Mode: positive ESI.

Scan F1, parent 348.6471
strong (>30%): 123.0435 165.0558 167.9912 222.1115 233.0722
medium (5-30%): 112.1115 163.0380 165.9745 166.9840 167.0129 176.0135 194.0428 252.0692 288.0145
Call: By mass alone: 112.1115 C7H14N+. It comes off at 4.1 min.

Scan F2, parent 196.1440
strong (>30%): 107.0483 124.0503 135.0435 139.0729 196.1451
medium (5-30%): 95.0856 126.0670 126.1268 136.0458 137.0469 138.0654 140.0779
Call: Ion formula probably C10H18N3O+. This spectrum alone may not be enough to confirm it. It comes off at 4.1 min.
Fragment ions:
196.1451 precursor
139.0729 C6H9N3O+•
138.0654 C6H8N3O+ loss of C4H10
126.1268 C8H16N+ loss of C2H2N2O
124.0503 C5H6N3O+ loss of C5H12
107.0483 C7H7O+ loss of C3H11N3
95.0856 C7H11+
Candidates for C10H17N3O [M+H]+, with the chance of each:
CCCCCC=C1C(=O)NC(=N)N1C (in silico) 8%
4-[[methyl(pentyl)amino]methylidene]-1H-imidazol-5-one, CCCCCN(C)C=C1N=CNC1=O 3%
not listed 89%

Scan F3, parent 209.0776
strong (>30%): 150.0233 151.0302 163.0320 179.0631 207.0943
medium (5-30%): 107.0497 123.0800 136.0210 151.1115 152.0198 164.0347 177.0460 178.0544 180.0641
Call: Not annotated. It comes off at 4.5 min.

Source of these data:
Source given for the study: food metagenome
Mass spectrometer: maXis
Sample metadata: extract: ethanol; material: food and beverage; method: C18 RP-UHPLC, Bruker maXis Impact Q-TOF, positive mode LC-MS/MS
Dataset: Global Foodomics dataset 3500
MassIVE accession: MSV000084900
